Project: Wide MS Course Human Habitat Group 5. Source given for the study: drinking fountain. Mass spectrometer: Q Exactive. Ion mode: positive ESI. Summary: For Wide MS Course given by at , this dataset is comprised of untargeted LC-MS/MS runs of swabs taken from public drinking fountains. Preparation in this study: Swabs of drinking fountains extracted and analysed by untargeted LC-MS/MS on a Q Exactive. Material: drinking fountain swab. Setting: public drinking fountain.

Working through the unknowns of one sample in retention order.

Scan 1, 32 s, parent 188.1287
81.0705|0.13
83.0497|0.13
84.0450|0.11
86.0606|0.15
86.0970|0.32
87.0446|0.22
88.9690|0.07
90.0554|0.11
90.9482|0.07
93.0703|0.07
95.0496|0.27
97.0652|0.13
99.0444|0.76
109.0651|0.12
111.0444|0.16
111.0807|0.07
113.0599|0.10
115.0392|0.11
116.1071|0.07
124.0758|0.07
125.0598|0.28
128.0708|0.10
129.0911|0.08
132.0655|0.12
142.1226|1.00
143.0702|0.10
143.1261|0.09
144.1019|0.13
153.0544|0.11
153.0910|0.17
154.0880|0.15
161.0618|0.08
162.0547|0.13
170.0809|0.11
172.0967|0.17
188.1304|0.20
C9H18NO3+; most likely C9H17NO3 as [M+H]+. No structure assigned. Confidence 0.80.
Assigned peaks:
81.0705 = C6H9+
83.0497 = C5H7O+
84.0450 = C4H6NO+
86.0606 = C4H8NO+
86.0970 = C5H12N+
87.0446 = C4H7O2+
90.0554 = C3H8NO2+ (loss of C6H10O)
93.0703 = C7H9+ (loss of C2H9NO3)
95.0496 = C6H7O+ (loss of C3H11NO2)
97.0652 = C6H9O+ (loss of C3H9NO2)
99.0444 = C5H7O2+ (loss of C4H11NO)
109.0651 = C7H9O+ (loss of C2H9NO2)
111.0444 = C6H7O2+ (loss of C3H11NO)
111.0807 = C7H11O+ (loss of C2H7NO2)
113.0599 = C6H9O2+ (loss of C3H9NO)
115.0392 = C5H7O3+ (loss of C4H11N)
116.1071 = C6H14NO+ (loss of C3H4O2)
124.0758 = C7H10NO+ (loss of C2H8O2)
125.0598 = C7H9O2+ (loss of C2H9NO)
128.0708 = C6H10NO2+ (loss of C3H8O)
129.0911 = C7H13O2+ (loss of C2H5NO)
132.0655 = C5H10NO3+ (loss of C4H8)
142.1226 = C8H16NO+ (loss of CH2O2)
143.0702 = C7H11O3+ (loss of C2H7N)
144.1019 = C7H14NO2+ (loss of C2H4O)
153.0910 = C9H13O2+ (loss of H2O + NH3)
172.0967 = C8H14NO3+ (loss of CH4)
188.1304 = precursor

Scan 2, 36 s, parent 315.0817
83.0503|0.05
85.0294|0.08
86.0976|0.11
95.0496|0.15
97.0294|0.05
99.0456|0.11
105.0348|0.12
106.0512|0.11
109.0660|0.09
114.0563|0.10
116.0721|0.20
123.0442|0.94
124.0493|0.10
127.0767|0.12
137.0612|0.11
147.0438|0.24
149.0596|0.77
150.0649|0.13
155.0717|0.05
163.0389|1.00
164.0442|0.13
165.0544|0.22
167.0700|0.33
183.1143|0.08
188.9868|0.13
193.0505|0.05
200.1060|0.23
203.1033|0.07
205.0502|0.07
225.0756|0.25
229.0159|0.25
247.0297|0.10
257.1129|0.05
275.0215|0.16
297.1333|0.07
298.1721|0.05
Candidate ion formulas, none certain: C12H15N2O8+ 0.51. The first would be C12H14N2O8 as [M+H]+. Assuming C12H15N2O8+: assigned ions: 225.0756 C11H13O5+, 205.0502 C11H9O4+, 193.0505 C10H9O4+, 167.0700 C9H11O3+, 165.0544 C9H9O3+, 163.0389 C9H7O3+, 149.0596 C9H9O2+, 147.0438 C9H7O2+, 123.0442 C7H7O2+, 97.0294 C5H5O2+, 95.0496 C6H7O+, 85.0294 C4H5O2+. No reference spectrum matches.

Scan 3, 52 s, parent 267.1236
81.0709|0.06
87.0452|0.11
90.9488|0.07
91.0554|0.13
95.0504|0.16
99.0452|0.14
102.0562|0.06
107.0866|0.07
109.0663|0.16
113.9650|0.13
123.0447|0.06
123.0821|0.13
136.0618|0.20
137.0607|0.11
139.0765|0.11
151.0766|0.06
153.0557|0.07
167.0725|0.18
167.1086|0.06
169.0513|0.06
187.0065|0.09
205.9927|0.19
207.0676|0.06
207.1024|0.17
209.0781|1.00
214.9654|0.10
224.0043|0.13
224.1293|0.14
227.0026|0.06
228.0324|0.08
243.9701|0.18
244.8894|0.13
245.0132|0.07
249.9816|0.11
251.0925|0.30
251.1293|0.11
Losses from the precursor: C2H4O2 to 207.1024. By mass alone: 123.0447 C7H7O2+. Formula: undetermined. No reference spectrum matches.

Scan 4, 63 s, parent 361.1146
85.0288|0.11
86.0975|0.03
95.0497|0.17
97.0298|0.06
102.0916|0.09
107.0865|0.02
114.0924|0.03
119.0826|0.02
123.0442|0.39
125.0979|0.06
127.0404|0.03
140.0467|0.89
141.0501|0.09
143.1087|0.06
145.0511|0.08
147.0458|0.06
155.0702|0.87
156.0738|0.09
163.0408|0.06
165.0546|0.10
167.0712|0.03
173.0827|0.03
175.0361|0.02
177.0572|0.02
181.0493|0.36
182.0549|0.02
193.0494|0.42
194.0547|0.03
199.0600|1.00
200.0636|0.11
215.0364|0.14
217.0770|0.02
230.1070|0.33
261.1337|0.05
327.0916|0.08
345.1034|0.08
Ion formula probably C15H21O10+. Confidence 0.74.
Assigned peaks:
85.0288 = C4H5O2+
95.0497 = C6H7O+
123.0442 = C7H7O2+
140.0467 = C7H8O3+•
155.0702 = C8H11O3+
165.0546 = C9H9O3+
181.0493 = C9H9O4+
193.0494 = C10H9O4+
199.0600 = C9H11O5+
261.1337 = C12H21O6+ (loss of C3O4)

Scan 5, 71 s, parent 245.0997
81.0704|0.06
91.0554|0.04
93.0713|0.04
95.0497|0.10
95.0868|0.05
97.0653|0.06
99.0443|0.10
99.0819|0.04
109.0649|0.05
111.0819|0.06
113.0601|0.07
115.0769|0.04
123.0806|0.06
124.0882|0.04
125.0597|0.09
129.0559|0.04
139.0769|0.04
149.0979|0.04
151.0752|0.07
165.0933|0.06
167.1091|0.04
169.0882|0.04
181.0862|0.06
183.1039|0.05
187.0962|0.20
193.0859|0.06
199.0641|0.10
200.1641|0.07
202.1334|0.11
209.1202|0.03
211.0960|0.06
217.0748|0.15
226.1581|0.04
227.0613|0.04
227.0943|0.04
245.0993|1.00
Ion formula probably C9H18NaO6+. Another ion of the same compound would help confirm this.

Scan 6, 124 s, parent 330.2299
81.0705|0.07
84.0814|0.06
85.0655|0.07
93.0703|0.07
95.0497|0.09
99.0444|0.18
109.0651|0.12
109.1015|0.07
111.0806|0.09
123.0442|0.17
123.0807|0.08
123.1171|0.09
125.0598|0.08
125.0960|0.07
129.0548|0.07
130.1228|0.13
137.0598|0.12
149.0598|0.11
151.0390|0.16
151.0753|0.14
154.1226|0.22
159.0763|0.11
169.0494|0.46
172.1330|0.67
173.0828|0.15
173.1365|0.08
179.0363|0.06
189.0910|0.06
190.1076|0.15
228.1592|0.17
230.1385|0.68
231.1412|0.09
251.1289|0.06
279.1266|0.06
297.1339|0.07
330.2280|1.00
By mass alone: 154.1226 C9H16NO+, 130.1228 C7H16NO+, 129.0548 C6H9O3+, 125.0598 C7H9O2+, 123.1171 C9H15+, 123.0442 C7H7O2+, 111.0806 C7H11O+, 109.1015 C8H13+, 109.0651 C7H9O+, 99.0444 C5H7O2+, 95.0497 C6H7O+, 93.0703 C7H9+, 85.0655 C5H9O+, 84.0814 C5H10N+, 81.0705 C6H9+. Formula: undetermined. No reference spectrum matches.

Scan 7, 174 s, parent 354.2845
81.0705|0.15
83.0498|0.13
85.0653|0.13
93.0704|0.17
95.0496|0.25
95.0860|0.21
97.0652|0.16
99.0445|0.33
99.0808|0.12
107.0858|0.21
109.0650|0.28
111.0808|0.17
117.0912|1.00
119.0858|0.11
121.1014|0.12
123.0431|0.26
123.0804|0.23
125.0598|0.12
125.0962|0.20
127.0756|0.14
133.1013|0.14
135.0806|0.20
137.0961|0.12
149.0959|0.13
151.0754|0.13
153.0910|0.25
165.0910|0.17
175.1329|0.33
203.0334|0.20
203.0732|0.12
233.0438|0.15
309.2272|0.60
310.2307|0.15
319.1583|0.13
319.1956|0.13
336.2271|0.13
C17H40NO6+; most likely C17H36O6 as [M+NH4]+. No structure assigned. Confidence 0.85.
Structure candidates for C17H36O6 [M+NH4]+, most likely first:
CCOCC(C)OCC(C)OCC(C)OCC(C)OCC(C)O (0.17)
CCOC(C)COC(C)COC(C)COC(C)COC(C)CO (0.05)
something else (0.78)
Assigned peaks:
81.0705 = C6H9+
83.0498 = C5H7O+
85.0653 = C5H9O+
93.0704 = C7H9+
95.0496 = C6H7O+
95.0860 = C7H11+
97.0652 = C6H9O+
99.0445 = C5H7O2+
99.0808 = C6H11O+
107.0858 = C8H11+
109.0650 = C7H9O+
111.0808 = C7H11O+
117.0912 = C6H13O2+
119.0858 = C9H11+
125.0598 = C7H9O2+
127.0756 = C7H11O2+
133.1013 = C10H13+
137.0961 = C9H13O+
151.0754 = C9H11O2+
153.0910 = C9H13O2+
165.0910 = C10H13O2+
175.1329 = C9H19O3+
309.2272 = C15H33O6+ (loss of C2H7N)

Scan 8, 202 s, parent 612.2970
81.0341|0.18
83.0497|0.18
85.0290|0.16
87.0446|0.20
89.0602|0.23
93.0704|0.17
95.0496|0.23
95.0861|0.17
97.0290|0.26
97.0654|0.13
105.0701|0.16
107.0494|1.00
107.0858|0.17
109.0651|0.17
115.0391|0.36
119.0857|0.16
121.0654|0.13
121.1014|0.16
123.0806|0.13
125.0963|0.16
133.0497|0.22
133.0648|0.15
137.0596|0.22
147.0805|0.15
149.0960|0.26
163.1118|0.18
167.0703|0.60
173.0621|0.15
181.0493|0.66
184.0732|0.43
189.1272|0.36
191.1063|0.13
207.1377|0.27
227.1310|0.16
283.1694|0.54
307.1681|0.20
By mass alone: 163.1118 C11H15O+, 133.0497 C5H9O4+, 121.0654 C8H9O+, 119.0857 C9H11+, 115.0391 C5H7O3+, 109.0651 C7H9O+, 107.0858 C8H11+, 107.0494 C7H7O+, 105.0701 C8H9+, 97.0654 C6H9O+, 97.0290 C5H5O2+, 95.0861 C7H11+, 95.0496 C6H7O+, 93.0704 C7H9+, 89.0602 C4H9O2+, 87.0446 C4H7O2+, 85.0290 C4H5O2+, 83.0497 C5H7O+, 81.0341 C5H5O+. Formula: undetermined. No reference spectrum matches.

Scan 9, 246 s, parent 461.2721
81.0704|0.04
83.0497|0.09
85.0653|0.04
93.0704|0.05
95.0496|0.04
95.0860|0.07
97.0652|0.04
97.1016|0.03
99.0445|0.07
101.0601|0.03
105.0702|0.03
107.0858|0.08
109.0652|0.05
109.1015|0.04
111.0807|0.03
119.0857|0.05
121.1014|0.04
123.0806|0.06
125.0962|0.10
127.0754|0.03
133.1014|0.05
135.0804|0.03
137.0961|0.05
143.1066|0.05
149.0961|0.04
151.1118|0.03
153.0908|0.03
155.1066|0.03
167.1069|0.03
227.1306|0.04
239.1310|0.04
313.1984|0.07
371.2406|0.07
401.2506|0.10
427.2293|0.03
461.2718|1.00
Losses from the precursor: C2H4O2 to 401.2506. By mass alone: 155.1066 C9H15O2+, 151.1118 C10H15O+, 143.1066 C8H15O2+, 137.0961 C9H13O+, 133.1014 C10H13+, 127.0754 C7H11O2+, 119.0857 C9H11+, 111.0807 C7H11O+, 109.1015 C8H13+, 109.0652 C7H9O+, 107.0858 C8H11+, 105.0702 C8H9+, 101.0601 C5H9O2+, 99.0445 C5H7O2+, 97.1016 C7H13+, 97.0652 C6H9O+, 95.0860 C7H11+, 95.0496 C6H7O+, 93.0704 C7H9+, 85.0653 C5H9O+, 83.0497 C5H7O+, 81.0704 C6H9+. Candidate ion formulas, none certain: C27H41O4S+ 0.20. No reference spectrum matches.

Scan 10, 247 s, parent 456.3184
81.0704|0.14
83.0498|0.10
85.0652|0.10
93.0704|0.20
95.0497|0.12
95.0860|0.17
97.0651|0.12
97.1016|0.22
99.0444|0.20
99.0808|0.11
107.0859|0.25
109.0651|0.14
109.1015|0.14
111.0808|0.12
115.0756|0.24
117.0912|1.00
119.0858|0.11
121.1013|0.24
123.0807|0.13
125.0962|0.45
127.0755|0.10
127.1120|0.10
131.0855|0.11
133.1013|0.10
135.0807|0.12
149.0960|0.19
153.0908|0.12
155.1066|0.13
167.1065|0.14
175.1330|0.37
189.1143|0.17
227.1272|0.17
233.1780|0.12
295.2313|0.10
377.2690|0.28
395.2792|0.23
By mass alone: 155.1066 C9H15O2+, 133.1013 C10H13+, 131.0855 C10H11+, 127.1120 C8H15O+, 127.0755 C7H11O2+, 119.0858 C9H11+, 117.0912 C6H13O2+, 115.0756 C6H11O2+, 111.0808 C7H11O+, 109.1015 C8H13+, 109.0651 C7H9O+, 107.0859 C8H11+, 99.0808 C6H11O+, 99.0444 C5H7O2+, 97.1016 C7H13+, 97.0651 C6H9O+, 95.0860 C7H11+, 95.0497 C6H7O+, 93.0704 C7H9+, 85.0652 C5H9O+, 83.0498 C5H7O+, 81.0704 C6H9+. Formula: undetermined. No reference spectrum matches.

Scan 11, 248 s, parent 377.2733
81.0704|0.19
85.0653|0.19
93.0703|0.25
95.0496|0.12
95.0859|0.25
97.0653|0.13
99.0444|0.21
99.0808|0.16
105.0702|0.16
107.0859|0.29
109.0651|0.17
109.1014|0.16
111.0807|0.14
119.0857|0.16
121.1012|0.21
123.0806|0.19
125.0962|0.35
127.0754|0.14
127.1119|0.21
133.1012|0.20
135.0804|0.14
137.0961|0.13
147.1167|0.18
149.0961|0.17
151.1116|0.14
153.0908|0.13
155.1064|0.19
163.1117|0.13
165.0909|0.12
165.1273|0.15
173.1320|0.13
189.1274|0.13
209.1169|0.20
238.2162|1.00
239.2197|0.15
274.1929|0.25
By mass alone: 173.1320 C13H17+, 165.1273 C11H17O+, 163.1117 C11H15O+, 147.1167 C11H15+, 137.0961 C9H13O+, 133.1012 C10H13+, 127.1119 C8H15O+, 127.0754 C7H11O2+, 119.0857 C9H11+, 111.0807 C7H11O+, 109.1014 C8H13+, 109.0651 C7H9O+, 107.0859 C8H11+, 105.0702 C8H9+, 99.0808 C6H11O+, 99.0444 C5H7O2+, 97.0653 C6H9O+, 95.0859 C7H11+, 95.0496 C6H7O+, 93.0703 C7H9+, 85.0653 C5H9O+, 81.0704 C6H9+. Formula: undetermined. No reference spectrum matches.

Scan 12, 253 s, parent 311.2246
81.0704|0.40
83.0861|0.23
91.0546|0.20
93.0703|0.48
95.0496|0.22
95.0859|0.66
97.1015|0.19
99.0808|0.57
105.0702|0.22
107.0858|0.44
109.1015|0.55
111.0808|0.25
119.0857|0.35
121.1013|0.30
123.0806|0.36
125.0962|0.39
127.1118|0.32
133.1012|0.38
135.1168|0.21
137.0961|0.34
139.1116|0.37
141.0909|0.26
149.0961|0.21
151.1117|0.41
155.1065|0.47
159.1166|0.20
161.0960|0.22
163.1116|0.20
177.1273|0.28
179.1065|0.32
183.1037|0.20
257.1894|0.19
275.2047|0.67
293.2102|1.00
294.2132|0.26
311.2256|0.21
Losses from the precursor: 2 H2O to 275.2047. By mass alone: 135.1168 C10H15+, 133.1012 C10H13+, 119.0857 C9H11+, 111.0808 C7H11O+, 109.1015 C8H13+, 107.0858 C8H11+, 105.0702 C8H9+, 99.0808 C6H11O+, 97.1015 C7H13+, 95.0859 C7H11+, 95.0496 C6H7O+, 93.0703 C7H9+, 91.0546 C7H7+, 83.0861 C6H11+, 81.0704 C6H9+. Formula: undetermined. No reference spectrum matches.

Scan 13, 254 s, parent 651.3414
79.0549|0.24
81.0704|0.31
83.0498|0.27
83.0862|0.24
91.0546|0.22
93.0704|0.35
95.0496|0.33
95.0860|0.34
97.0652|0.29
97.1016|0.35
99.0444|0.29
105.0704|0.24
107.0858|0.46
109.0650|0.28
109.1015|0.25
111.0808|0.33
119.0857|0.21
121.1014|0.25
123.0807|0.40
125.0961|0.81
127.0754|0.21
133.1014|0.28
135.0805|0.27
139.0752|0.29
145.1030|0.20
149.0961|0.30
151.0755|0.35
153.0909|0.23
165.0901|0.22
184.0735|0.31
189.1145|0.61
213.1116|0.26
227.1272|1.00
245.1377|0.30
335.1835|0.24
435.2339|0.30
By mass alone: 133.1014 C10H13+, 127.0754 C7H11O2+, 119.0857 C9H11+, 111.0808 C7H11O+, 109.1015 C8H13+, 109.0650 C7H9O+, 107.0858 C8H11+, 105.0704 C8H9+, 99.0444 C5H7O2+, 97.1016 C7H13+, 97.0652 C6H9O+, 95.0860 C7H11+, 95.0496 C6H7O+, 93.0704 C7H9+, 91.0546 C7H7+, 83.0862 C6H11+, 83.0498 C5H7O+, 81.0704 C6H9+, 79.0549 C6H7+. Candidate ion formulas, none certain: C40H47N2O6+ 0.08. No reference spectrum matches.

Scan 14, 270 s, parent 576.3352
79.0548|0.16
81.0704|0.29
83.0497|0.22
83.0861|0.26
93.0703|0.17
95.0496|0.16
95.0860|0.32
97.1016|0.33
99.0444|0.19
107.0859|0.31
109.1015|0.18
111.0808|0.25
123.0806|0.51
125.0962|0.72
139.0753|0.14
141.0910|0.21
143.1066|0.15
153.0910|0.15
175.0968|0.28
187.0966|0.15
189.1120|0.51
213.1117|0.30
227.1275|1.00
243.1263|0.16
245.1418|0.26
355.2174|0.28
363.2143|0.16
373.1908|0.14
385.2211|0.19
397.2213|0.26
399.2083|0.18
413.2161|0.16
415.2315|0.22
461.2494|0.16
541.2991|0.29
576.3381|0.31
Losses from the precursor: H2O + NH3 to 541.2991. Candidate ion formulas, none certain: C32H50NO6S+ 0.76. Assuming C32H50NO6S+: assigned ions: 541.2991 C32H45O5S+, 461.2494 C30H37O2S+, 415.2315 C25H35O3S+, 413.2161 C25H33O3S+, 397.2213 C25H33O2S+, 385.2211 C24H33O2S+, 227.1275 C12H19O4+, 213.1117 C11H17O4+, 189.1120 C9H17O4+, 187.0966 C9H15O4+, 175.0968 C8H15O4+, 153.0910 C9H13O2+, 143.1066 C8H15O2+, 141.0910 C8H13O2+, 139.0753 C8H11O2+, 111.0808 C7H11O+, 109.1015 C8H13+, 107.0859 C8H11+, 99.0444 C5H7O2+, 97.1016 C7H13+, 95.0860 C7H11+, 95.0496 C6H7O+, 93.0703 C7H9+, 83.0861 C6H11+, 83.0497 C5H7O+, 81.0704 C6H9+, 79.0548 C6H7+. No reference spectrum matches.

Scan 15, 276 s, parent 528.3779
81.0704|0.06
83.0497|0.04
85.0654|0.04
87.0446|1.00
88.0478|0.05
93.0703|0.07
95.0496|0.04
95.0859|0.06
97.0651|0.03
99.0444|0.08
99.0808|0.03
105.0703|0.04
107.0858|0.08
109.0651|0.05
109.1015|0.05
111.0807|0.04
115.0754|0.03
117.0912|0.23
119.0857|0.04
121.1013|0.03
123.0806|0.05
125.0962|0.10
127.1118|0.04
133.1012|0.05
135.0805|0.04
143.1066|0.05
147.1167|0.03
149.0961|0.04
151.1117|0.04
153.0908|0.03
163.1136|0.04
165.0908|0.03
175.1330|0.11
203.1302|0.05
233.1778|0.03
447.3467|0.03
By mass alone: 133.1012 C10H13+, 117.0912 C6H13O2+, 109.1015 C8H13+, 107.0858 C8H11+, 99.0444 C5H7O2+, 95.0859 C7H11+, 93.0703 C7H9+, 87.0446 C4H7O2+, 81.0704 C6H9+. Candidate ion formulas, none certain: C31H50N3O4+ 0.09. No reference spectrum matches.

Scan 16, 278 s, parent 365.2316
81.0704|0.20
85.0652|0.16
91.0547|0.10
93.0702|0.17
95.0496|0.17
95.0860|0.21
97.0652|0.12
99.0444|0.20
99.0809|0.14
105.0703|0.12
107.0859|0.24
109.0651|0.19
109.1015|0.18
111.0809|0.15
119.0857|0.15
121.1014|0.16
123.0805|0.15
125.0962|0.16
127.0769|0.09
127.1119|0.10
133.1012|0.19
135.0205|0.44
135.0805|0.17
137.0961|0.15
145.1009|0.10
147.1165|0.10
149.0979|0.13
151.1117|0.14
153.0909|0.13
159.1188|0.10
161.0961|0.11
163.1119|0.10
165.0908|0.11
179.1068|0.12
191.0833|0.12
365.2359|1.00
By mass alone: 163.1119 C11H15O+, 151.1117 C10H15O+, 147.1165 C11H15+, 145.1009 C11H13+, 137.0961 C9H13O+, 133.1012 C10H13+, 127.1119 C8H15O+, 119.0857 C9H11+, 111.0809 C7H11O+, 109.1015 C8H13+, 109.0651 C7H9O+, 107.0859 C8H11+, 105.0703 C8H9+, 99.0809 C6H11O+, 99.0444 C5H7O2+, 97.0652 C6H9O+, 95.0860 C7H11+, 95.0496 C6H7O+, 93.0702 C7H9+, 91.0547 C7H7+, 85.0652 C5H9O+, 81.0704 C6H9+. Formula: undetermined. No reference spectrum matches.
